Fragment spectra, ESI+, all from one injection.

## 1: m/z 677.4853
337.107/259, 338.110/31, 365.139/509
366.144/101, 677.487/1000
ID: Best ion formula, uncertain: C34H70NaO11+. This ion alone may not settle the call. tR 466 s.

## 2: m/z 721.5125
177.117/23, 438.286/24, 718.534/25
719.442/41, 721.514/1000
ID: Best ion formula, uncertain: C36H74NaO12+. This ion alone may not settle the call. tR 473 s.

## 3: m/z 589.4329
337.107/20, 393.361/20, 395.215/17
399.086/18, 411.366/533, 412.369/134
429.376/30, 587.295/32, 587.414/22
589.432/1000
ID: Best ion formula, uncertain: C30H62NaO9+. This ion alone may not settle the call. tR 477 s.

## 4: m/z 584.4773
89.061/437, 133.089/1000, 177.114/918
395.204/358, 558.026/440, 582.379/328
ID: Best ion formula, uncertain: C30H66NO9+. This scan alone may not settle the call. tR 483 s.
Peaks:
  89.061 C4H9O2+
  177.114 C8H17O4+

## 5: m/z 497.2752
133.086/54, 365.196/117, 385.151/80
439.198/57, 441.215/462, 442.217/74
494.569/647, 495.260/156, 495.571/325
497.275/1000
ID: Best ion formula, uncertain: C24H41N4O5S+. This scan alone may not settle the call. tR 489 s.

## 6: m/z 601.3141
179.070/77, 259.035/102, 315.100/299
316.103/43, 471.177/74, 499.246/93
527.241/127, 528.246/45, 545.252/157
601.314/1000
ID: Ion C28H51NaO10P+, likely [M+Na]+ of C28H51O10P; structure open. This scan alone may not settle the call. tR 490 s.
Peaks:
  471.177 C20H33NaO9P+
  527.241 C24H41NaO9P+
  545.252 C24H43NaO10P+
  601.314 C28H51NaO10P+ precursor

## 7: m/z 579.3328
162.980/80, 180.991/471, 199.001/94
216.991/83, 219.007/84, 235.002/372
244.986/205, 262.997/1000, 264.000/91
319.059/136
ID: Ion C28H52O10P+, likely [M+H]+ of C28H51O10P; structure open. This scan alone may not settle the call. tR 493 s.
Chance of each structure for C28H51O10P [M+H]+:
  0.13 CCCCOC(=O)CC(C(=O)OCCCC)P(=O)(OCCCC)C(CC(=O)OCCCC)C(=O)OCCCC (in silico)
  0.87 not listed
Peaks:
  162.980 C4H4O5P+
  180.991 C4H6O6P+
  216.991 C7H6O6P+
  244.986 C8H6O7P+

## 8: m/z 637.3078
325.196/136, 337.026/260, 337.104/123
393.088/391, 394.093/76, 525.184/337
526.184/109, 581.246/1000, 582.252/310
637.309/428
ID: Losses from the precursor: C4H8 to 581.246. Formula: undetermined. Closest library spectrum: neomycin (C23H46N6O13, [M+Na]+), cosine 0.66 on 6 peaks; too weak to name it. tR 495 s.

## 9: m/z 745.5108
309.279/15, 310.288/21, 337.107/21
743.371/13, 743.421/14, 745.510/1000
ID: Best ion formula, uncertain: C38H74NaO12+. This ion alone may not settle the call. tR 505 s.

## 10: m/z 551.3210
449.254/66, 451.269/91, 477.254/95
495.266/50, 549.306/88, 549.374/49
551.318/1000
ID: Best ion formula, uncertain: C28H48NaO9+. This ion alone may not settle the call. tR 505 s.

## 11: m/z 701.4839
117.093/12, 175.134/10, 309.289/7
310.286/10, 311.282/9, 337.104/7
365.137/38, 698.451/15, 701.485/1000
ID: Best ion formula, uncertain: C36H70NaO11+. This scan alone may not settle the call. tR 506 s.

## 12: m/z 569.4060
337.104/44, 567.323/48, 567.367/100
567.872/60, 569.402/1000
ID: Best ion formula, uncertain: C30H58NaO8+. This ion alone may not settle the call. tR 512 s.

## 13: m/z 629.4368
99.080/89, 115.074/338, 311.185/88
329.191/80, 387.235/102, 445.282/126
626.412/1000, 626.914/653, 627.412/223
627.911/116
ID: Best ion formula, uncertain: C36H62NaO7+. This scan alone may not settle the call. tR 524 s.

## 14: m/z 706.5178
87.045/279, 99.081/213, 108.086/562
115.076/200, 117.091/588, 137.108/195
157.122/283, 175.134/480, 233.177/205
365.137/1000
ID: Best ion formula, uncertain: C41H73NO6P+. This ion alone may not settle the call. tR 551 s.
Peaks:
  87.045 C4H7O2+
  99.081 C6H11O+
  115.076 C6H11O2+
  117.091 C6H13O2+
  157.122 C9H17O2+
  175.134 C9H19O3+

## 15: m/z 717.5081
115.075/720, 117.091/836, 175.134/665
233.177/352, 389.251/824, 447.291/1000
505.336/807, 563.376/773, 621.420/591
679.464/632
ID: Tentative formulas, best first: C39H74O9P+ (96% of fragment height). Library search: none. tR 554 s.

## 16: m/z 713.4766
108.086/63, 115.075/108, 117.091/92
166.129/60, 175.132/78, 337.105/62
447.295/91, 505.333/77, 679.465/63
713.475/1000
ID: Formula: undetermined. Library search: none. tR 559 s.

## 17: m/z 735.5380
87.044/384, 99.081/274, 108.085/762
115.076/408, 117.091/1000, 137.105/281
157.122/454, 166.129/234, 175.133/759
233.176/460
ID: Best ion formula, uncertain: C42H76N2O6P+. This scan alone may not settle the call. tR 562 s.
Peaks:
  87.044 C4H7O2+
  99.081 C6H11O+
  115.076 C6H11O2+
  117.091 C6H13O2+
  157.122 C9H17O2+
  175.133 C9H19O3+

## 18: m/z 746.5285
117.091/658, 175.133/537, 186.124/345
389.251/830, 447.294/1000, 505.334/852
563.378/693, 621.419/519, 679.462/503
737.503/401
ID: Tentative formulas, best first: C40H77NO9P+ (87% of fragment height). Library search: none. tR 563 s.

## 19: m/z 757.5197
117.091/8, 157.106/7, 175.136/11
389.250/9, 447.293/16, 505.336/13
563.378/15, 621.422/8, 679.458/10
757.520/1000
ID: Best ion formula, uncertain: C42H75N2NaO6P+. This ion alone may not settle the call. tR 564 s.
Peaks:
  117.091 C6H13O2+
  757.520 C42H75N2NaO6P+ precursor

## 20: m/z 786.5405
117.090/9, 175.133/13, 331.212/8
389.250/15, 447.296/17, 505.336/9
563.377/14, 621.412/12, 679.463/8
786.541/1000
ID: Best ion formula, uncertain: C44H78NNaO7P+. This ion alone may not settle the call. tR 574 s.
Peaks:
  117.090 C6H13O2+
  175.133 C9H19O3+
  786.541 C44H78NNaO7P+ precursor

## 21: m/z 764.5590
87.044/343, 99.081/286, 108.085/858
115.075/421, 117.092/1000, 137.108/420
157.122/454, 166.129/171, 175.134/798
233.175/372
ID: Best ion formula, uncertain: C44H79NO7P+. This scan alone may not settle the call. tR 574 s.
Peaks:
  87.044 C4H7O2+
  99.081 C6H11O+
  115.075 C6H11O2+
  117.092 C6H13O2+
  157.122 C9H17O2+
  175.134 C9H19O3+
  233.175 C12H25O4+

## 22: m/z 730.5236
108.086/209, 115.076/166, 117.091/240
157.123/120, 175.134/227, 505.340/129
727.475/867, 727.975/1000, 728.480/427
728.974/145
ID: Formula: undetermined. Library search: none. tR 576 s.

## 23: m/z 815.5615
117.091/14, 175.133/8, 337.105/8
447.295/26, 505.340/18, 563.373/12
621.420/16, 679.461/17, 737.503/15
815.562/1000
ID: Best ion formula, uncertain: C46H81NaO8P+. This ion alone may not settle the call. tR 585 s.
Peaks:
  117.091 C6H13O2+
  175.133 C9H19O3+
  815.562 C46H81NaO8P+ precursor

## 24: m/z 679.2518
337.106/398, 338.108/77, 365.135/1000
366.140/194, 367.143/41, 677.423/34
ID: Tentative formulas, best first: C40H39O10+ (89% of fragment height). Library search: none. tR 590 s.

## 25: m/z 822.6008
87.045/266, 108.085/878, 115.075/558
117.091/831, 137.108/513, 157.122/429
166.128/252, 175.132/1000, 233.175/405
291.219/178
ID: Low-mass fragments fit 87.045 C4H7O2+. Formula: undetermined. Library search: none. tR 599 s.

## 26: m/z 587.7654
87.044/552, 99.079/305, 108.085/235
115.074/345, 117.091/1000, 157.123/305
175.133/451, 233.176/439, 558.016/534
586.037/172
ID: Low-mass fragments fit 87.044 C4H7O2+. Formula: undetermined. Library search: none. tR 621 s.

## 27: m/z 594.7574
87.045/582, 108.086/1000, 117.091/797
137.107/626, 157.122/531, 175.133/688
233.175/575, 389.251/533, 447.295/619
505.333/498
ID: Low-mass fragments fit 87.045 C4H7O2+. Formula: undetermined. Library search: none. tR 624 s.

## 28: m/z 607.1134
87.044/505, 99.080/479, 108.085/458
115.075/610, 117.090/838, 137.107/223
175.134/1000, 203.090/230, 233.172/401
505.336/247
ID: Low-mass fragments fit 87.044 C4H7O2+. Formula: undetermined. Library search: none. tR 635 s.

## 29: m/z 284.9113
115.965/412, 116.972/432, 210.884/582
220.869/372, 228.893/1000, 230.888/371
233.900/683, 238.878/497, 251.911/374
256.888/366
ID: Likely inorganic or metal-containing ion. tR 636 s.

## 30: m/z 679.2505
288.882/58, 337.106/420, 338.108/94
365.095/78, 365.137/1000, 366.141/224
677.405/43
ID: Tentative formulas, best first: C40H39O10+ (87% of fragment height); C29H43O18+ (87% of fragment height). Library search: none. tR 643 s.

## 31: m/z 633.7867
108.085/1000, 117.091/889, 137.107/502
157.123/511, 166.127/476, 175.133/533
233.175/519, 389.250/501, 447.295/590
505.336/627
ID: Formula: undetermined. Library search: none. tR 653 s.

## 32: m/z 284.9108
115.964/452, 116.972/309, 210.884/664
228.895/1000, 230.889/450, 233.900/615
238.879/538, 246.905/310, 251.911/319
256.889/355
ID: Likely inorganic or metal-containing ion. tR 668 s.

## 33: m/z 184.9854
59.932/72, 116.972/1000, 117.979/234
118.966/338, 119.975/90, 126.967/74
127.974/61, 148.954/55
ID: Likely inorganic or metal-containing ion. tR 674 s.

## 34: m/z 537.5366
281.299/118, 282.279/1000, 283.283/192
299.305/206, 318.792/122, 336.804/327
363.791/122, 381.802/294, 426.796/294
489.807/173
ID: [M+H]+ of C34H68N2O2; a weak lead is N-[2-(hexadecanoylamino)ethyl]hexadecanamide, CCCCCCCCCCCCCCCC(=O)NCCNC(=O)CCCCCCCCCCCCCCC or something close to it. Some main peaks are unassigned, so the spectrum may be mixed. tR 679 s.

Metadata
Source: Homo sapiens
MS platform: maXis
Preparation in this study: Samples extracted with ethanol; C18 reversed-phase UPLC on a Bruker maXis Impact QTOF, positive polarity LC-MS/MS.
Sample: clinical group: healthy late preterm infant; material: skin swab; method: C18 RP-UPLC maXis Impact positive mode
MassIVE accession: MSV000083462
